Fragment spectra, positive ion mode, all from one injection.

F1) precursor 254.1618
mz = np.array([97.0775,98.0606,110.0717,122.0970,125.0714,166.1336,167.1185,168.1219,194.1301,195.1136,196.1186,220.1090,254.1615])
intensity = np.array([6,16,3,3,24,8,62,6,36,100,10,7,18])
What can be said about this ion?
Tentatively Verpacamide A, NC(N)=NCCCC1NC(=O)C2CCCN2C1=O or a related isomer (C11H19N5O2, [M+H]+). Class: Carboxylic acids and derivatives. Estimated probability 0.57. Retention 0.9 min.
Ranked candidates for C11H19N5O2 [M+H]+: Verpacamide A, NC(N)=NCCCC1NC(=O)C2CCCN2C1=O 57% | other 43%
Annotated peaks: 98.0606 = C5H8NO+ | 125.0714 = C6H9N2O+ | 166.1336 = C9H16N3+ (loss of C2H4N2O2) | 167.1185 = C9H15N2O+ (loss of C2H5N3O) | 195.1136 = C10H15N2O2+ (loss of CH5N3) | 254.1615 = C11H20N5O2+ precursor

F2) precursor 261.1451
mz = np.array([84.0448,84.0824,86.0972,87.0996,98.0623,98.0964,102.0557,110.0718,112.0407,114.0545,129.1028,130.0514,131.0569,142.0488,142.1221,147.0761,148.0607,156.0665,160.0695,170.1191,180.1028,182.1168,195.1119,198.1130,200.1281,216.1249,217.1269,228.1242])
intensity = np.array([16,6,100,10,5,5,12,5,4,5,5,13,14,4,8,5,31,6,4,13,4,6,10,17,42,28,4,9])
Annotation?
Ion C11H21N2O5+, likely [M+H]+ of C11H20N2O5; structure open. Class: Carboxylic acids and derivatives. Estimated probability 0.75. Retention 0.9 min.
Annotated peaks: 84.0448 = C4H6NO+ | 86.0972 = C5H12N+ | 98.0964 = C6H12N+ | 102.0557 = C4H8NO2+ | 114.0545 = C5H8NO2+ | 129.1028 = C6H13N2O+ | 142.1221 = C8H16NO+ | 147.0761 = C5H11N2O3+ | 148.0607 = C5H10NO4+ | 180.1028 = C10H14NO2+ (loss of CH7NO3) | 182.1168 = C10H16NO2+ (loss of CH5NO3) | 195.1119 = C10H15N2O2+ (loss of CH6O3) | 198.1130 = C10H16NO3+ (loss of CH5NO2) | 200.1281 = C10H18NO3+ (loss of CH3NO2)

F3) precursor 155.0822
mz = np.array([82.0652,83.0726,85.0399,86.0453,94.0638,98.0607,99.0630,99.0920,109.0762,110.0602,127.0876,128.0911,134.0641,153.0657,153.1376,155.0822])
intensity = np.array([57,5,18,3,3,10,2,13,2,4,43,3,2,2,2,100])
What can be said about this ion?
[M+H]+ of C7H10N2O2; probably Cyclo-prolylglycine, O=C1NCC(=O)N2CCCC12 or a near isomer. Class: Carboxylic acids and derivatives. Estimated probability 0.80. Retention 0.9 min.
Ranked candidates for C7H10N2O2 [M+H]+: Cyclo-prolylglycine, O=C1NCC(=O)N2CCCC12 80% | 3-prop-2-enylpiperazine-2,5-dione, C=CCC1NC(=O)CNC1=O 8% | other 12%
Annotated peaks: 82.0652 = C5H8N+ (loss of C2H3NO2) | 85.0399 = C3H5N2O+ (loss of C4H6O) | 98.0607 = C5H8NO+ (loss of C2H3NO) | 99.0920 = C5H11N2+ (loss of C2O2) | 110.0602 = C6H8NO+ (loss of CH3NO) | 155.0822 = C7H11N2O2+ precursor

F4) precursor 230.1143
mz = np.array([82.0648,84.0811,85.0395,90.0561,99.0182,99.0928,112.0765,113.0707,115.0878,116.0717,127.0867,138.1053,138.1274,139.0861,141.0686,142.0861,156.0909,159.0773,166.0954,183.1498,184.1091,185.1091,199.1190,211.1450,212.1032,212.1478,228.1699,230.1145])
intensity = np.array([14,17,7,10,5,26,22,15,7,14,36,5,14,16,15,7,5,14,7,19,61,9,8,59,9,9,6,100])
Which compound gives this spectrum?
Ion C9H16N3O4+, likely [M+H]+ of C9H15N3O4; structure open. Estimated probability 0.75. Retention 0.9 min.
Ranked candidates for C9H15N3O4 [M+H]+: C=C(NC(=O)C(C)N)C(=O)NC(C)C(=O)O (in silico) 10% | other 90%
Annotated peaks: 82.0648 = C5H8N+ | 84.0811 = C5H10N+ | 85.0395 = C3H5N2O+ | 99.0182 = C3H3N2O2+ | 112.0765 = C6H10NO+ | 113.0707 = C5H9N2O+ | 127.0867 = C6H11N2O+ | 139.0861 = C7H11N2O+ (loss of C2H5NO3) | 142.0861 = C7H12NO2+ (loss of C2H4N2O2) | 159.0773 = C6H11N2O3+ (loss of C3H5NO) | 184.1091 = C8H14N3O2+ (loss of CH2O2) | 212.1032 = C9H14N3O3+ (loss of H2O) | 230.1145 = C9H16N3O4+ precursor

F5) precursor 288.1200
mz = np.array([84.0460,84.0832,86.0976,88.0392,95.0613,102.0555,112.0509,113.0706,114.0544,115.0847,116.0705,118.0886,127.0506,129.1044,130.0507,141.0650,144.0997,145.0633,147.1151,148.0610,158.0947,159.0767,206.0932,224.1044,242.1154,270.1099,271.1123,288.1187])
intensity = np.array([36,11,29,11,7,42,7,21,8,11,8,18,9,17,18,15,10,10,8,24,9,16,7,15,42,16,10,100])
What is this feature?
The ion is C11H18N3O6+. This scan alone may not settle the call. Retention 0.9 min.

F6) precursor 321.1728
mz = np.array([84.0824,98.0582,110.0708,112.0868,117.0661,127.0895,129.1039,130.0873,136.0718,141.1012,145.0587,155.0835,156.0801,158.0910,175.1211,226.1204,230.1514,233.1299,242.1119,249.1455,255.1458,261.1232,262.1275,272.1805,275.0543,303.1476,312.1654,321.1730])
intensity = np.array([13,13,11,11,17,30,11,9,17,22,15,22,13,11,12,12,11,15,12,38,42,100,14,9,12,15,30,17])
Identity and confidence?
Low-mass fragments fit 156.0801 C11H10N+, 112.0868 C5H10N3+, 110.0708 C5H8N3+. Retention 1.0 min.

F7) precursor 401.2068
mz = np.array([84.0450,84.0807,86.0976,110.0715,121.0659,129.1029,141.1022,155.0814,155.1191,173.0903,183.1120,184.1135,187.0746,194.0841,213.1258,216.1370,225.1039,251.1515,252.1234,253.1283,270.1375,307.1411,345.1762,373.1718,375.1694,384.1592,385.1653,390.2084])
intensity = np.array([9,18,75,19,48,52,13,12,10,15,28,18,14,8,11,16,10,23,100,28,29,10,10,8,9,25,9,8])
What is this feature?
Low-mass fragments fit 129.1029 C6H13N2O+, 84.0807 C5H10N+, 84.0450 C4H6NO+. Possible markers: 84.0807 (lysine or pipecolate immonium). Retention 1.0 min.

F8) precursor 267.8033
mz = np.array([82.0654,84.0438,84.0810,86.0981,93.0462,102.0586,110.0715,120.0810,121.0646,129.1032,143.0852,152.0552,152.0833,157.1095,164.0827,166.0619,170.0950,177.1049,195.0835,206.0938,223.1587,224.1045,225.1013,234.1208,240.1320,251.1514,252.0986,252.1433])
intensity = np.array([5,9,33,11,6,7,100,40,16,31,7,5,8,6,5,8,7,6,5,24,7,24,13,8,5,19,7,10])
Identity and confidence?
Not annotated. Retention 1.0 min.

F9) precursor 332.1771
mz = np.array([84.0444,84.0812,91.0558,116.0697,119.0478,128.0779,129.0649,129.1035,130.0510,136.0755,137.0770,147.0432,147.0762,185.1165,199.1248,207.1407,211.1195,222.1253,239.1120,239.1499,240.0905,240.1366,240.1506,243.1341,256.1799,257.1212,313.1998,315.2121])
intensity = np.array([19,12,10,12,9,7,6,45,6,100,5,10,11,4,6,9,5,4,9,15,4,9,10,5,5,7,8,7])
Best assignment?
Low-mass fragments fit 147.0762 C5H11N2O3+, 129.0649 C5H9N2O2+, 116.0697 C5H10NO2+, 84.0812 C5H10N+, 84.0444 C4H6NO+. Possible markers: 84.0444 (glutamate or glutamine fragment). Retention 1.0 min.

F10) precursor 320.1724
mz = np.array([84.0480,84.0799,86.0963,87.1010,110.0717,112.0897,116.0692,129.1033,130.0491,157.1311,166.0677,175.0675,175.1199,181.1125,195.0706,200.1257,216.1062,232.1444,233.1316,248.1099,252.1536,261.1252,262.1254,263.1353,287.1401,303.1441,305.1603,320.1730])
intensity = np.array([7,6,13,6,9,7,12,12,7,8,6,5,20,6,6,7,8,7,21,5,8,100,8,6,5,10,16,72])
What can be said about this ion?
Ion formula probably C15H22N5O3+. This scan alone may not settle the call. Retention 1.0 min.

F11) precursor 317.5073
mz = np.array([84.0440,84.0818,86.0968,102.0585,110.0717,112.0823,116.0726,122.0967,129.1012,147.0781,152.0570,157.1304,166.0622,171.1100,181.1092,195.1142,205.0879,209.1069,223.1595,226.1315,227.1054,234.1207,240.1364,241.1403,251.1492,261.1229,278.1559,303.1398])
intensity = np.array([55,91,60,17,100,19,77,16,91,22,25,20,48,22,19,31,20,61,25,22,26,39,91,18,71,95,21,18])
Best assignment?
Low-mass fragments fit 86.0968 C5H12N+, 84.0440 C4H6NO+. Possible markers: 86.0968 (leucine or isoleucine immonium), 84.0440 (glutamate or glutamine fragment). Retention 1.0 min.

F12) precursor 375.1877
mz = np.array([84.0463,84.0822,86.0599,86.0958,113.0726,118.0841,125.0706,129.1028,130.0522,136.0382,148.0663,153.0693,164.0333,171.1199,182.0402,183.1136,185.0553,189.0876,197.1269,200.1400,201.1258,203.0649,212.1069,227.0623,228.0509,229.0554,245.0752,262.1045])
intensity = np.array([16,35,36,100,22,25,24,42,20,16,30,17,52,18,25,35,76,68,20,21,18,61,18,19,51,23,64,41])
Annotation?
Ion formula probably C15H27N4O7+. Estimated probability 0.52. Retention 1.0 min.
Annotated peaks: 86.0599 = C4H8NO+ | 86.0958 = C5H12N+ | 125.0706 = C6H9N2O+ | 129.1028 = C6H13N2O+ | 130.0522 = C8H6N2+• | 136.0382 = C5H4N4O+• | 153.0693 = C12H9+ | 164.0333 = C8H6NO3+ | 182.0402 = C3H8N3O6+ | 183.1136 = C9H15N2O2+ | 185.0553 = C7H9N2O4+ | 189.0876 = C7H13N2O4+ | 200.1400 = C9H18N3O2+ | 201.1258 = C12H15N3+• | 212.1069 = C14H14NO+ | 227.0623 = C4H11N4O7+ | 228.0509 = C9H10NO6+

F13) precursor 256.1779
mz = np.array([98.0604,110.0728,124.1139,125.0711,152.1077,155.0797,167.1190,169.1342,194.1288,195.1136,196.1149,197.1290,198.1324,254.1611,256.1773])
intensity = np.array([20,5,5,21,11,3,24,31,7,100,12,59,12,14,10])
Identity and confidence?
Ion formula probably C11H22N5O2+. Class: Carboxylic acids and derivatives. Estimated probability 0.67. Retention 1.0 min.
Ranked candidates for C11H21N5O2 [M+H]+: CC(C)C1NC(=O)C(CCCNC(=N)N)NC1=O (in silico) 16% | other 84%
Annotated peaks: 98.0604 = C5H8NO+ | 125.0711 = C6H9N2O+ | 152.1077 = C9H14NO+ | 169.1342 = C9H17N2O+ (loss of C2H5N3O) | 194.1288 = C10H16N3O+ (loss of CH6N2O) | 195.1136 = C10H15N2O2+ (loss of CH7N3) | 197.1290 = C10H17N2O2+ (loss of CH5N3) | 256.1773 = C11H22N5O2+ precursor

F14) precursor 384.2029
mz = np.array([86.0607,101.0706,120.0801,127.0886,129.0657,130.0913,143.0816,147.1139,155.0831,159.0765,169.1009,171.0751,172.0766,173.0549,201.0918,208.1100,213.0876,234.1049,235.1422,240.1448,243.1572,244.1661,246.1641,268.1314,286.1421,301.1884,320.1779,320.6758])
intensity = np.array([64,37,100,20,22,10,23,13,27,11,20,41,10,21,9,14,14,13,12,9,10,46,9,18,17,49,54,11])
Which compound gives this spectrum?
Low-mass fragments fit 173.0549 C6H9N2O4+, 169.1009 C13H13+, 159.0765 C6H11N2O3+, 143.0816 C6H11N2O2+, 129.0657 C5H9N2O2+, 120.0801 C8H10N+, 101.0706 C4H9N2O+, 86.0607 C4H8NO+. Possible markers: 120.0801 (phenylalanine immonium). Retention 1.1 min.

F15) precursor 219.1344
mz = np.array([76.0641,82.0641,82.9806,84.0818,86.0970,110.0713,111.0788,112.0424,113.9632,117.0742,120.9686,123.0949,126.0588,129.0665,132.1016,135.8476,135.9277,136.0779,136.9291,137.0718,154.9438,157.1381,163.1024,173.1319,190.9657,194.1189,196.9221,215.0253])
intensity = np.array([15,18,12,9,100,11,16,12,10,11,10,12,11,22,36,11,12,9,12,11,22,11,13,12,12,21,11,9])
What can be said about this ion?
Ion formula probably C9H19N2O4+. Retention 1.1 min.

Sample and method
Species: Finegoldia magna
Acquired on: maXis
Sample: material: bacterial culture; extract: methanol; strain: Finegoldia magna SY01; time: 72 h anaerobic incubation; method: polar C18 reverse phase, positive ESI, maXis Q-ToF; medium: fecal culture medium with bile salts
Data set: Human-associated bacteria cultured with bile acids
